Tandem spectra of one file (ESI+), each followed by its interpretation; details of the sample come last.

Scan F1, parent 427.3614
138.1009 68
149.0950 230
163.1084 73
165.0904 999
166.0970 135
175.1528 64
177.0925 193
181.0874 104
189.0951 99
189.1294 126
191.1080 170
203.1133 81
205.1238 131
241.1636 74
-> Ion C29H47O2+, likely [M+H]+ of C29H46O2; structure open. tR 11.7 min.

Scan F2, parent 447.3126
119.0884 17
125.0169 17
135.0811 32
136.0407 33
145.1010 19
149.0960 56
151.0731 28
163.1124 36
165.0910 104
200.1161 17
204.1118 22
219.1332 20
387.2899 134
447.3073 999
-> Best ion formula, uncertain: C25H44NaO5+. This ion alone may not settle the call. tR 12.0 min.
Peak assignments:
  m/z 135.0811 C9H11O+
  m/z 145.1010 C11H13+
  m/z 149.0960 C10H13O+
  m/z 151.0731 C7H12NaO2+
  m/z 163.1124 C11H15O+
  m/z 165.0910 C10H13O2+
  m/z 387.2899 C25H39O3+ (H5NaO2 lost)
  m/z 447.3073 precursor

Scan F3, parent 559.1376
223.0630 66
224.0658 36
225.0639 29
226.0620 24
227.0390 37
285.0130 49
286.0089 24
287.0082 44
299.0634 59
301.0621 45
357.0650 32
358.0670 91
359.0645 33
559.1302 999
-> Reads as siloxane background ion. tR 12.1 min.

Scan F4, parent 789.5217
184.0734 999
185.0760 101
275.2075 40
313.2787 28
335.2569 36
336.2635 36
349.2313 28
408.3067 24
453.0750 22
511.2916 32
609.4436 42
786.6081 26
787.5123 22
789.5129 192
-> Best ion formula, uncertain: C42H75N2NaO8P+. This ion alone may not settle the call. tR 12.3 min.

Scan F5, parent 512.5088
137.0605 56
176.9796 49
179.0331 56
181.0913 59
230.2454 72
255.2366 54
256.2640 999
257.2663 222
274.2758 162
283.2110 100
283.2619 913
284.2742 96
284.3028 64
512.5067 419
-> The ion is C32H66NO3+. A better scan would help confirm this. tR 12.3 min.

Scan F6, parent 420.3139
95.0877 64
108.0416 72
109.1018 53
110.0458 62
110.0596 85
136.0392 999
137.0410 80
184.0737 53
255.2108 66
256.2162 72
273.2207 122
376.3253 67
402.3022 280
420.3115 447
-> Likely 2-hydroxy-5-(octadecanoylamino)benzoic acid, CCCCCCCCCCCCCCCCCC(=O)Nc1ccc(O)c(C(=O)O)c1 or a close isomer (C25H41NO4, [M+H]+). Class: Benzene and substituted derivatives. tR 12.6 min.
Candidates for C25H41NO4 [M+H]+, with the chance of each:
  2-hydroxy-5-(octadecanoylamino)benzoic acid, CCCCCCCCCCCCCCCCCC(=O)Nc1ccc(O)c(C(=O)O)c1: 0.72
  not listed: 0.28
Peak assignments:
  m/z 109.1018 C8H13+
  m/z 110.0596 C6H8NO+
  m/z 136.0392 C7H6NO2+
  m/z 255.2108 C19H27+
  m/z 273.2207 C19H29O+
  m/z 420.3115 precursor

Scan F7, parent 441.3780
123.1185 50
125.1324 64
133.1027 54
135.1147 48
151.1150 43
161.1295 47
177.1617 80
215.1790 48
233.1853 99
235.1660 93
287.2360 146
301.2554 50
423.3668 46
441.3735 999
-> Ion C30H49O2+, likely [M+H]+ of C30H48O2; structure open. tR 13.3 min.

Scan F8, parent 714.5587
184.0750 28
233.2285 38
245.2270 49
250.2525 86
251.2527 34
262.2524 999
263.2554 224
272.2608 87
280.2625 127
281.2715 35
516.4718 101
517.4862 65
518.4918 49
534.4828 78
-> Ion C40H76NO9+, likely [M+H]+ of C40H75NO9; structure open. Class: Sphingolipids. tR 13.3 min.
Peak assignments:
  m/z 245.2270 C18H29+
  m/z 250.2525 C17H32N+
  m/z 262.2524 C18H32N+
  m/z 280.2625 C18H34NO+
  m/z 518.4918 C34H64NO2+

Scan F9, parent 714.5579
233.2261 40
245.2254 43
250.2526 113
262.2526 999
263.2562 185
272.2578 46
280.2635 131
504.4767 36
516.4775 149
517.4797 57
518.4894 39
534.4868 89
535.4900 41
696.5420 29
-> Ion C40H76NO9+, likely [M+H]+ of C40H75NO9; structure open. Class: Sphingolipids. tR 13.4 min.
Peak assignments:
  m/z 245.2254 C18H29+
  m/z 250.2526 C17H32N+
  m/z 262.2526 C18H32N+
  m/z 272.2578 C16H34NO2+
  m/z 280.2635 C18H34NO+
  m/z 516.4775 C34H62NO2+
  m/z 534.4868 C34H64NO3+

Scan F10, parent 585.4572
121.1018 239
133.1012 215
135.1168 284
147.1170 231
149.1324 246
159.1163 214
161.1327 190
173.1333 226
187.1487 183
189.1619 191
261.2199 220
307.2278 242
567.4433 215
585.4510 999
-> Best ion formula, uncertain: C37H61O5+. tR 13.4 min.
Peak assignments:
  m/z 121.1018 C9H13+
  m/z 133.1012 C10H13+
  m/z 135.1168 C10H15+
  m/z 147.1170 C11H15+
  m/z 149.1324 C11H17+
  m/z 159.1163 C12H15+
  m/z 161.1327 C12H17+
  m/z 173.1333 C13H17+
  m/z 187.1487 C14H19+
  m/z 585.4510 precursor

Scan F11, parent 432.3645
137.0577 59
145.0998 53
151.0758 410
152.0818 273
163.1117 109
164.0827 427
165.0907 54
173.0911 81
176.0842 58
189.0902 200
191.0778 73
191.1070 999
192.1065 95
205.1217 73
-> Small ions: 163.1117 C11H15O+, 152.0818 C7H10N3O+, 151.0758 C9H11O2+. tR 13.7 min.

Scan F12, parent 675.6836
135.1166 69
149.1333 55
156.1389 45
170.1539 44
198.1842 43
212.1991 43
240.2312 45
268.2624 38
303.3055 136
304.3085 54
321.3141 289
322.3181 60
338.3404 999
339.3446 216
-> The ion is C44H87N2O2+. tR 13.9 min.

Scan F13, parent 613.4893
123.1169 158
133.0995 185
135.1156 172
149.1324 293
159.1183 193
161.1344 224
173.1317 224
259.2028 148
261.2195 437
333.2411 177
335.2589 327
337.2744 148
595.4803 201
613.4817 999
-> The ion is C39H65O5+. A better scan would help confirm this. tR 14.2 min.

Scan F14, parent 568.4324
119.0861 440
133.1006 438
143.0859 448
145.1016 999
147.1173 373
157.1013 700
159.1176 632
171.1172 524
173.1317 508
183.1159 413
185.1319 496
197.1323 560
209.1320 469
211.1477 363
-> Small ions: 171.1172 C13H15+, 157.1013 C12H13+, 147.1173 C11H15+, 145.1016 C11H13+, 143.0859 C11H11+. tR 14.4 min.

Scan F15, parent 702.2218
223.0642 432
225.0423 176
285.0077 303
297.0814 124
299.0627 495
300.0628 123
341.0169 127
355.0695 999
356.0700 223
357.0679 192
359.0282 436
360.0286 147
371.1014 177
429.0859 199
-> Reads as siloxane background ion. tR 14.7 min.

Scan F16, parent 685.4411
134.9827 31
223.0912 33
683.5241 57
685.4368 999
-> The ion is C42H63NaO4P+. This ion alone may not settle the call. tR 15.1 min.

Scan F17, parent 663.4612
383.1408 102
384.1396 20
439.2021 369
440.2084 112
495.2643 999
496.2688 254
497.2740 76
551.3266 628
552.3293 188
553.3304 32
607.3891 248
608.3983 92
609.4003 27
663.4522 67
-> Likely Tris(2,4-di-tert-butylphenyl)phosphate, CC(C)(C)c1ccc(OP(=O)(Oc2ccc(C(C)(C)C)cc2C(C)(C)C)Oc2ccc(C(C)(C)C)cc2C(C)(C)C)c(C(C)(C)C)c1 (C42H63O4P, [M+H]+). Class: Organic phosphoric acids and derivatives. tR 15.2 min.
Candidates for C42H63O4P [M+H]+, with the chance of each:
  Tris(2,4-di-tert-butylphenyl)phosphate, CC(C)(C)c1ccc(OP(=O)(Oc2ccc(C(C)(C)C)cc2C(C)(C)C)Oc2ccc(C(C)(C)C)cc2C(C)(C)C)c(C(C)(C)C)c1: 0.84
  not listed: 0.16
Peak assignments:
  m/z 383.1408 C22H24O4P+
  m/z 439.2021 C26H32O4P+
  m/z 495.2643 C30H40O4P+
  m/z 607.3891 C38H56O4P+ (C4H8 lost)
  m/z 663.4522 precursor

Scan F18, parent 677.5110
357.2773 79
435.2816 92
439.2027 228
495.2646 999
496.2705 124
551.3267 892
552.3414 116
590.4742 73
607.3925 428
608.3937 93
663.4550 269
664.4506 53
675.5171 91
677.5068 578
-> Best ion formula, uncertain: C37H70N2NaO7+. This ion alone may not settle the call. Much of the strong signal is not assigned to this ion. tR 15.3 min.

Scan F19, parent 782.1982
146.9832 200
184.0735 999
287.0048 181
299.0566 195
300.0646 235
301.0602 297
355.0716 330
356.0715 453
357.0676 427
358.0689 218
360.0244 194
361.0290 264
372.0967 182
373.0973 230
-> Not annotated. tR 15.7 min.

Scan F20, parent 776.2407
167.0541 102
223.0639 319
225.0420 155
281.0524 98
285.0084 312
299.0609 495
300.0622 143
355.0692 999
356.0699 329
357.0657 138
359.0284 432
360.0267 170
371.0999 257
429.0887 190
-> Reads as siloxane background ion. tR 15.7 min.

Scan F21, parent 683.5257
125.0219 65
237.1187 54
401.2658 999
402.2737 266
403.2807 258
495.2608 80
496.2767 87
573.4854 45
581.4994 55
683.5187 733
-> Best ion formula, uncertain: C41H72NaO6+. A better scan would help confirm this. tR 16.9 min.
Peak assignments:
  m/z 125.0219 C4H6NaO3+
  m/z 401.2658 C23H38NaO4+
  m/z 402.2737 C23H39NaO4+•
  m/z 403.2807 C23H40NaO4+
  m/z 573.4854 C35H66NaO4+
  m/z 683.5187 precursor

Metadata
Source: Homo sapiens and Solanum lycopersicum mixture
Mass spectrometer: maXis
Run details: serum percent: 0; extract: 70/30 methanol/water, SPE Oasis HLB; material: mixture of human serum (NIST SRM 1950), human fecal extracts and tomato seedling extract
Data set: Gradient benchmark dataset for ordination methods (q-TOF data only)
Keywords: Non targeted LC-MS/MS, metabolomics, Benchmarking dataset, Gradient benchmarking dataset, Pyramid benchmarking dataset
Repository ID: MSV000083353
